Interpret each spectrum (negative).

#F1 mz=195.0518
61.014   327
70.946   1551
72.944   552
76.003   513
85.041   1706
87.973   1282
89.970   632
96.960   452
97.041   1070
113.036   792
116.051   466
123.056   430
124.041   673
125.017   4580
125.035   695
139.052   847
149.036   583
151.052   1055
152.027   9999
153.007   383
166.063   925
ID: Low-mass fragments fit 125.035 C5H5N2O2-, 124.041 C6H6NO2-, 113.036 C4H5N2O2-, 97.041 C4H5N2O-, 85.041 C3H5N2O-. No formula scored well. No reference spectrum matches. Observed at 1.5 min. CE 30.

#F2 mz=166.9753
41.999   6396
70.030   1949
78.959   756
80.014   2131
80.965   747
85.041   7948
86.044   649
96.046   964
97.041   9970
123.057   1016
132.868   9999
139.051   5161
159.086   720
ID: No formula scored well. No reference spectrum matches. Observed at 1.5 min. CE 30.

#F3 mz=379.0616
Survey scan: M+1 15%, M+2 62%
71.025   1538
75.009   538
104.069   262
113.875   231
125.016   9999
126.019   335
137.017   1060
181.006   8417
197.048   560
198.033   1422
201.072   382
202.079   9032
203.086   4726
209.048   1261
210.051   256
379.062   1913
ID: Low-mass fragments fit 75.009 C2H3O3-, 71.025 C2H3N2O-. No formula scored well. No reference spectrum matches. Observed at 1.5 min. CE 30.

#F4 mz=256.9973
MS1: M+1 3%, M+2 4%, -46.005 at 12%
61.988   326
69.021   233
80.965   1450 [HO3S-]
96.960   6850 [HO4S-]
110.036   263
113.025   1553 [C5H5O3-]
138.971   595 [C2H3O5S-]
167.121   231
168.981   853 [C3H5O6S-]
192.981   2196 [C5H5O6S-]
202.057   231
202.079   9999
203.086   5029
210.992   4069 [C5H7O7S-]
211.208   367
212.167   321
213.113   292
229.003   550 [C5H9O8S-]
256.997   4436 [C6H9O9S- precursor]
ID: Composition C6H9O9S-; not identified further. Estimated probability 0.98. Observed at 1.6 min. CE 30.

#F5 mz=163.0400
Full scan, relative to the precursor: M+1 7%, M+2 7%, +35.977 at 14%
66.010   253
91.055   9999 [C7H7-]
92.059   513
118.993   292
125.900   345
135.043   298
135.945   281
145.967   269
ID: Ion formula probably C9H7O3-. Possibly formed in the source. Estimated probability 0.62. Observed at 1.6 min. CE 30.

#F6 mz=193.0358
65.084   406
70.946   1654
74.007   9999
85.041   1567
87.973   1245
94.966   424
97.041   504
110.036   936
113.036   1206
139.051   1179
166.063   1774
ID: Low-mass fragments fit 110.036 C4H4N3O-, 97.041 C4H5N2O-, 85.041 C3H5N2O-. No formula scored well. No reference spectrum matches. Observed at 1.6 min. CE 30.

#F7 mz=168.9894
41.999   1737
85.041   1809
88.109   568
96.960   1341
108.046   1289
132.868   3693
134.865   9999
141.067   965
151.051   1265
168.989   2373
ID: No formula scored well. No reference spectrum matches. Observed at 1.6 min. CE 30.

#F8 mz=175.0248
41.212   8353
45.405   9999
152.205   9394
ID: Ion formula probably C6H7O6-. This ion alone may not settle the call. Much of the strong signal is not assigned to this ion. Observed at 1.6 min. CE 30.

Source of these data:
Acquired on: Thermo Orbitrap Exploris 120
Study design: Untargeted metabolomics of wild-type and CRISPR TIGAR-knockout HT-29 Cl.16E goblet-like colon cells grown in bicarbonate-free DMEM with dialyzed serum. The design compares knockout with wild type, three biological replicates each, to see effects on the pentose phosphate pathway.
Run type: pooled QC
This injection: chromatography: HILIC; ACQUITY UPLC BEH Amide (150 x 2.1 mm, 1.7 μm); material: Tumor cells
Dataset: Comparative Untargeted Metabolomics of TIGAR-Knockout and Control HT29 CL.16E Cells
